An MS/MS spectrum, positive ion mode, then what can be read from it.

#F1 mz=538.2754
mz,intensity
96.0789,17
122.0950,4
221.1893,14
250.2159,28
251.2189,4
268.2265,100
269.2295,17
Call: Tentative formulas, best first: C29H41NNaO7+ (score 0.18, explains 97%). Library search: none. RT 9.7 min.

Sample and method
Sample origin: Xenorhabdus
Mass spectrometer: impact
Preparation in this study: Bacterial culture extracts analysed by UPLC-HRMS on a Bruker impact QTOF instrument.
Study design: UPLC-HRMS screen of 30 entomopathogenic bacterial strains of the genera Xenorhabdus and Photorhabdus. Culture extracts of each strain were measured alongside blanks and medium controls to compare their metabolite profiles.
Study: Xenorhabdus Photorhabdus GoetheUni
Tags: Xenorhabdus, Photorhabus
